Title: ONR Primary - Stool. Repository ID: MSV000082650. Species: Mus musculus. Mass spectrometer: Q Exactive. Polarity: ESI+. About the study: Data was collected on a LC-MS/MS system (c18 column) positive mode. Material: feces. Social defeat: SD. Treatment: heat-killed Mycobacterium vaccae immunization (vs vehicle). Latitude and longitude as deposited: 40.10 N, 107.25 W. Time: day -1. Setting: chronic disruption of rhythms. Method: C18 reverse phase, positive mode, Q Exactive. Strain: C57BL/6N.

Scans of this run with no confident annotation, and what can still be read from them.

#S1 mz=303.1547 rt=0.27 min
S, over 30% | 213.123 [C10H17N2O3+]	303.155 [precursor]
M, 5 to 30% | 123.092 [C7H11N2+]
W, up to 5% | 84.081 [C5H10N+]
Identity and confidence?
Tentative composition C13H23N2O6+. A better scan would help confirm this.
Ranked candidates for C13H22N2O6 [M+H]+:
- Palythinol, COC1=C(NC(C)CO)CC(O)(CO)CC1=NCC(=O)O 0.10
- COC1=C(NCCO)CC(O)(CO)CC1=[N+](C)CC(=O)[O-] 0.04
- not listed 0.86

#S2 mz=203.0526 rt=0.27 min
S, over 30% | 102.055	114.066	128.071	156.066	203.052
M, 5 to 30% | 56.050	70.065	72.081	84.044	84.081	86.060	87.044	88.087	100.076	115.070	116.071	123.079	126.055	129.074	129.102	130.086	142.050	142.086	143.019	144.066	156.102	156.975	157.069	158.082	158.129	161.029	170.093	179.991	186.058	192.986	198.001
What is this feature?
Low-mass fragments fit 87.044 C4H7O2+, 84.044 C4H6NO+, 56.050 C3H6N+.

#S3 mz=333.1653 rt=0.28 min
S, over 30% | 243.134 [C11H19N2O4+]	333.166 [precursor]
M, 5 to 30% | 84.081 [C5H10N+]	153.102 [C8H13N2O+]
W, up to 5% | 70.065 [C4H8N+]	130.086 [C6H12NO2+]	214.095	214.132	242.125	297.146 [C14H21N2O5+]
Which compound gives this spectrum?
Ion C14H25N2O7+, likely [M+H]+ of C14H24N2O7; structure open. A better scan would help confirm this.

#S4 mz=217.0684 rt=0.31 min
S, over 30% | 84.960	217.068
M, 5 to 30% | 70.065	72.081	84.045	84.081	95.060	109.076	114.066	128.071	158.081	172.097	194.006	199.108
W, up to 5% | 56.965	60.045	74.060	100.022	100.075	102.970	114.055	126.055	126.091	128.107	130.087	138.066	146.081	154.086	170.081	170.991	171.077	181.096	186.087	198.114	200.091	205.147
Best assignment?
Low-mass fragments fit 138.066 C6H8N3O+, 126.055 C6H8NO2+, 114.066 C4H8N3O+, 114.055 C5H8NO2+, 109.076 C6H9N2+, 95.060 C5H7N2+, 84.045 C4H6NO+, 74.060 C3H8NO+, 70.065 C4H8N+, 60.045 C2H6NO+. Commonly read as 70.065 (proline immonium), though other structures fit.

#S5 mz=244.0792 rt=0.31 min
S, over 30% | 153.102	244.079 [precursor]
M, 5 to 30% | 70.065 [C4H8N+]	72.081 [C4H10N+]	84.081 [C5H10N+]	226.068 [C8H13NNaO5+]
W, up to 5% | 59.062	64.091	68.050 [C4H6N+]	83.060	84.045 [C4H6NO+]	86.061 [C4H8NO+]	97.029 [C5H5O2+]	100.075 [C5H10NO+]	104.876	114.066	128.071 [C6H10NO2+]	132.077	137.070	154.106	155.082	173.092	180.065	180.113	186.100	190.988	198.125	209.091	220.982	225.098	230.088	240.040
What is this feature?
Ion C8H15NNaO6+, likely [M+Na]+ of C8H15NO6; structure open.
Ranked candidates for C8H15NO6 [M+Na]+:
- N-acetylglucosamine, CC(=O)NC1C(O)OC(CO)C(O)C1O 0.18
- N-Acetyl-D-Mannosamine, CC(=O)NC(C=O)C(O)C(O)C(O)CO 0.04
- not listed 0.78

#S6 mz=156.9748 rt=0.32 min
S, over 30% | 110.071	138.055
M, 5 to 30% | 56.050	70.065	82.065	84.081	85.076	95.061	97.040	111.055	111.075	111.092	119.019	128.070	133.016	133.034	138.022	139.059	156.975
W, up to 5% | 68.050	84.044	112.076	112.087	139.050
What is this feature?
Unassigned.

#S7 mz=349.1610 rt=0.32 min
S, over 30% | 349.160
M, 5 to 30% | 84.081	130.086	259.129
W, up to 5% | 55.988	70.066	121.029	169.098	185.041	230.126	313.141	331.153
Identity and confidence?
Losses from the precursor: 2 H2O to 313.141, C6H12O6 to 169.098. Low-mass fragments fit 169.098 C8H13N2O2+, 130.086 C6H12NO2+, 84.081 C5H10N+, 70.066 C4H8N+. Commonly read as 84.081 (lysine or pipecolate immonium), though other structures fit. Tentative formulas, best first: C14H25N2O8+ (86% of fragment height); C15H21N6O4+ (88% of fragment height).

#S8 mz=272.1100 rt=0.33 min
S, over 30% | 272.111 [precursor]
M, 5 to 30% | 56.050 [C3H6N+]	70.065 [C4H8N+]	84.081 [C5H10N+]	87.044 [C4H7O2+]	110.071	114.066	116.071 [C5H10NO2+]	122.060 [C7H8NO+]	126.055 [C6H8NO2+]	130.087 [C6H12NO2+]	182.081 [C9H12NO3+]	224.091	227.139	254.104
W, up to 5% | 80.050 [C5H6N+]	82.065 [C5H8N+]	108.044 [C6H6NO+]	110.060 [C6H8NO+]	128.071 [C6H10NO2+]	138.055 [C7H8NO2+]	143.081	152.071 [C8H10NO2+]	164.071 [C9H10NO2+]	168.065 [C8H10NO3+]	171.077	183.112	185.030	194.081 [C10H12NO3+]	198.075 [C7H13NNaO4+]	201.124	206.081	208.096	209.128	226.119	255.108
What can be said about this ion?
Ion C10H19NNaO6+, likely [M+Na]+ of C10H19NO6; structure open. A better scan would help confirm this.
